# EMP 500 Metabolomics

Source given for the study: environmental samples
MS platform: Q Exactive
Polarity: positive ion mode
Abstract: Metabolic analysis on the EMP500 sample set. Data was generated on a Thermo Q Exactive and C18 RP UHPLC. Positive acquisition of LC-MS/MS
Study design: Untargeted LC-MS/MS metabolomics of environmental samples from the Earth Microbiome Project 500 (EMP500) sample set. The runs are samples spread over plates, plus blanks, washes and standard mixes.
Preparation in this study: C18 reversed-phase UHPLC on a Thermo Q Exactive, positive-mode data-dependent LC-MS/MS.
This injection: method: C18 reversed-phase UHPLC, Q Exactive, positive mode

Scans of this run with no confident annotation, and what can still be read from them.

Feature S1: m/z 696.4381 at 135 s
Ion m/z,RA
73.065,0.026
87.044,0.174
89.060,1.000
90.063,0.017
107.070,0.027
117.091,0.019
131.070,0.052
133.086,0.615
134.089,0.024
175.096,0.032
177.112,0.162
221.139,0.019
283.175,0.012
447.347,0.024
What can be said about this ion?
Peaks explained: 177.112 C8H17O4+, 133.086 C6H13O3+, 89.060 C4H9O2+, 87.044 C4H7O2+. [M+NH4]+ of C30H62O16, probably HO-PEG15-OH, OCCOCCOCCOCCOCCOCCOCCOCCOCCOCCOCCOCCOCCOCCOCCO. Likely class: Organooxygen compounds.
Chance of each structure for C30H62O16 [M+NH4]+: HO-PEG15-OH, OCCOCCOCCOCCOCCOCCOCCOCCOCCOCCOCCOCCOCCOCCOCCO 89%; something else 11%

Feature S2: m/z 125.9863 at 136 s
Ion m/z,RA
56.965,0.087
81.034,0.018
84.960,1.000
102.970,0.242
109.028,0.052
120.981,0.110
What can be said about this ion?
Reads as calcium adduct ion (CaC3H4NO2+).

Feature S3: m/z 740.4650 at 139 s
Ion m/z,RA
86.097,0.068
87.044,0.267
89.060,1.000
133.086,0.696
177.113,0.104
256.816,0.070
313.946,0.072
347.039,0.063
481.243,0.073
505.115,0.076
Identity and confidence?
Main product ions: 133.086 C6H13O3+, 89.060 C4H9O2+. [M+NH4]+ of C32H66O17, probably HO-PEG16-OH, OCCOCCOCCOCCOCCOCCOCCOCCOCCOCCOCCOCCOCCOCCOCCOCCO. Likely class: Organooxygen compounds.
Chance of each structure for C32H66O17 [M+NH4]+: HO-PEG16-OH, OCCOCCOCCOCCOCCOCCOCCOCCOCCOCCOCCOCCOCCOCCOCCOCCO 82%; something else 18%

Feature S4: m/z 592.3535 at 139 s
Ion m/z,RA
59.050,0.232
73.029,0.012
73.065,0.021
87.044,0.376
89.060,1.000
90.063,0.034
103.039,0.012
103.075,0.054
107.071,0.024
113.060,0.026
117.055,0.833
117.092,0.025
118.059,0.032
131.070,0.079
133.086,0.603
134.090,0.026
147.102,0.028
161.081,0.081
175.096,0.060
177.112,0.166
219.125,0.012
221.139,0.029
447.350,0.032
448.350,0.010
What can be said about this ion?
Peaks explained: 133.086 C6H13O3+, 117.055 C5H9O3+, 89.060 C4H9O2+, 87.044 C4H7O2+. [M+NH4]+ of C25H50O14, probably COC(=O)COCCOCCOCCOCCOCCOCCOCCOCCOCCOCCOCCO. Likely class: Carboxylic acids and derivatives.
Chance of each structure for C25H50O14 [M+NH4]+: COC(=O)COCCOCCOCCOCCOCCOCCOCCOCCOCCOCCOCCO 72%; something else 28%

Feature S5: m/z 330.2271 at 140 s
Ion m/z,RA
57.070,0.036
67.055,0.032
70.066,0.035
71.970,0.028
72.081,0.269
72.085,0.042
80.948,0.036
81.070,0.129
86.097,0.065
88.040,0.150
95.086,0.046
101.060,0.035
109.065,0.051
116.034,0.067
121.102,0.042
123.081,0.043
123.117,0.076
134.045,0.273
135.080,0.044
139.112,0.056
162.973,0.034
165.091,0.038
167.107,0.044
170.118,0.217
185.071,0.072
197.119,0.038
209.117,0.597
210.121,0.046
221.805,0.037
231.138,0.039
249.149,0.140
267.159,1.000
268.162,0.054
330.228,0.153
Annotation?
Composition C17H32NO5+; not identified further. This scan alone may not settle the call.

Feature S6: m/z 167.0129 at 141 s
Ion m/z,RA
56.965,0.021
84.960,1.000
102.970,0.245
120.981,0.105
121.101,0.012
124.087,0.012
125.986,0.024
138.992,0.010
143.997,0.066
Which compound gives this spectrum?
Likely inorganic or metal-containing ion.

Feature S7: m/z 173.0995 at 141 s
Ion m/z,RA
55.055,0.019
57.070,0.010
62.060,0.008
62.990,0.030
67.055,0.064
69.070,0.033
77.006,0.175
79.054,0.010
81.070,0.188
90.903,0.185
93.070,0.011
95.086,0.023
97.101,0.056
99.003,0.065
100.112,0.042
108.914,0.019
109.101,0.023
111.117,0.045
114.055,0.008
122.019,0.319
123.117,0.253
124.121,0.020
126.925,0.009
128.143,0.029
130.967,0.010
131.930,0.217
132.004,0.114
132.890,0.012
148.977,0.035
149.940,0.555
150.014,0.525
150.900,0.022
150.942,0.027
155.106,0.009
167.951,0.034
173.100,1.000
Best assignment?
Tentative composition C9H17OS+. This scan alone may not settle the call. Some main peaks are unassigned, so the spectrum may be mixed.

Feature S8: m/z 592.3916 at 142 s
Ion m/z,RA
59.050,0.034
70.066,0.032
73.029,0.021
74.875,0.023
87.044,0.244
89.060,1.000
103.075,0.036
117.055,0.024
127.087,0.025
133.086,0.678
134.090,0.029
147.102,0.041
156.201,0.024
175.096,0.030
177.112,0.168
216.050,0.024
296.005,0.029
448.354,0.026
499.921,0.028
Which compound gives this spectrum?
Fragments: 133.086 C6H13O3+, 89.060 C4H9O2+. Ion C26H58NO13+, likely [M+NH4]+ of C26H54O13; structure open. Likely class: Organooxygen compounds.
Chance of each structure for C26H54O13 [M+NH4]+: CCOCCOCCOCCOCCOCCOCCOCCOCCOCCOCCOCCOCCO 16%; OCCOCCOCCOCCOCCOCCCCOCCOCCOCCOCCOCCOCCO 9%; something else 75%

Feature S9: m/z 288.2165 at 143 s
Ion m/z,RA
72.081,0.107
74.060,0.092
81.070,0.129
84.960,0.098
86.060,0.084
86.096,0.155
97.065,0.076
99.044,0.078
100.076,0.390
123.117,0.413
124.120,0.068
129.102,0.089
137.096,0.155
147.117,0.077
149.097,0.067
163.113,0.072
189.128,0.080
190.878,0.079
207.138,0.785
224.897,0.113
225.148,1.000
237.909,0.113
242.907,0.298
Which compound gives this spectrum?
Peaks explained: 225.148 C13H21O3+, 207.138 C13H19O2+, 137.096 C9H13O+, 123.117 C9H15+. Tentative composition C15H30NO4+.

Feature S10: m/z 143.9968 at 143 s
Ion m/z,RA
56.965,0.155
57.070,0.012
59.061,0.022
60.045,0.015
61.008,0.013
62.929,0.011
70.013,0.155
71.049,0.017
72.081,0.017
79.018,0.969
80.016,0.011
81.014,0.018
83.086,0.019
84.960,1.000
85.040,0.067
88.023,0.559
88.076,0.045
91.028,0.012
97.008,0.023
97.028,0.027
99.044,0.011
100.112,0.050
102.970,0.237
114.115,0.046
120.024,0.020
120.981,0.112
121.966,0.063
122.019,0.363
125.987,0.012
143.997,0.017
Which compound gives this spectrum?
Low-mass fragments fit 79.018 C5H3O+. No confident formula. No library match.

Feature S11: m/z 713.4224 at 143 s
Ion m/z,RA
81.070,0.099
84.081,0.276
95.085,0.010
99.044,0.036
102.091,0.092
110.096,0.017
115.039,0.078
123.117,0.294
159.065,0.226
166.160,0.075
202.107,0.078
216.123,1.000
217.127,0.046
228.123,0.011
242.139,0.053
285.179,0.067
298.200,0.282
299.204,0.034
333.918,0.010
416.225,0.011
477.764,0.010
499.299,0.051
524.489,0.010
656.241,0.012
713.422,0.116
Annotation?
Peaks explained: 298.200 C16H28NO4+, 216.123 C10H18NO4+, 159.065 C7H11O4+, 123.117 C9H15+, 84.081 C5H10N+, 81.070 C6H9+. Tentative composition C36H61N2O12+.

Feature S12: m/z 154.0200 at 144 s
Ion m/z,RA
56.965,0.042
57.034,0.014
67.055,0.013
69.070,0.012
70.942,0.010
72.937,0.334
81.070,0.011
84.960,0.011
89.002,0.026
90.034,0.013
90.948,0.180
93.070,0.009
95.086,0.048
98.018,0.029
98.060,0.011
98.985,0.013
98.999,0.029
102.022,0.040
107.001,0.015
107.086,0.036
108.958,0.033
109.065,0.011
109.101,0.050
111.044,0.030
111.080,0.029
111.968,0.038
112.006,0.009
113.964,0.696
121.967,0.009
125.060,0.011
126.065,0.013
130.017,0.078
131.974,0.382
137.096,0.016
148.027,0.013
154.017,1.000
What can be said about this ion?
Likely inorganic or metal-containing ion.

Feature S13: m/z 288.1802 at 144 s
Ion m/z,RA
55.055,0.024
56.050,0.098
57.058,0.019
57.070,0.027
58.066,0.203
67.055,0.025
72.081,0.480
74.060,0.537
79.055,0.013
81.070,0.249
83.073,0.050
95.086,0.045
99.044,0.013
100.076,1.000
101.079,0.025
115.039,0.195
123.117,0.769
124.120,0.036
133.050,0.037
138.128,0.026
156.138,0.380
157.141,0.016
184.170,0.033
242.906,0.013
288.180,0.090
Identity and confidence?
Mass differences fit C5H8O4 to 156.138. Assigned ions: 156.138 C9H18NO+, 123.117 C9H15+, 100.076 C5H10NO+, 81.070 C6H9+, 74.060 C3H8NO+, 72.081 C4H10N+. [M+H]+ of C14H25NO5, probably COC(=O)CCC(=O)OC1CC(C)(C)N(O)C(C)(C)C1.
Chance of each structure for C14H25NO5 [M+H]+: COC(=O)CCC(=O)OC1CC(C)(C)N(O)C(C)(C)C1 73%; something else 27%

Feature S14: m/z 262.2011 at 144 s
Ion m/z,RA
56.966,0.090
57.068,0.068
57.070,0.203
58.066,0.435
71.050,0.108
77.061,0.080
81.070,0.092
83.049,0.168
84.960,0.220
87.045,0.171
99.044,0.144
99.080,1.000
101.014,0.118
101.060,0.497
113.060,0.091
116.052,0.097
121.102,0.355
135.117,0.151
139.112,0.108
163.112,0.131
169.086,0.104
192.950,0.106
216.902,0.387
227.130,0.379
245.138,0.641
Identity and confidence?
Peaks explained: 121.102 C9H13+, 101.060 C5H9O2+, 99.080 C6H11O+, 87.045 C4H7O2+, 58.066 C3H8N+, 57.070 C4H9+. Ion C13H28NO4+, likely [M+H]+ of C13H27NO4; structure open.

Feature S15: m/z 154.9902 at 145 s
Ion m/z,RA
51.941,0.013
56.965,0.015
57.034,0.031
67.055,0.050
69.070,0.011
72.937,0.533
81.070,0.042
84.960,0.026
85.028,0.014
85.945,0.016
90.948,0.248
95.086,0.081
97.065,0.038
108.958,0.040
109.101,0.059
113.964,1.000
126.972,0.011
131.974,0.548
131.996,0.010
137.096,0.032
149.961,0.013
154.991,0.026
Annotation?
Likely inorganic or metal-containing ion.
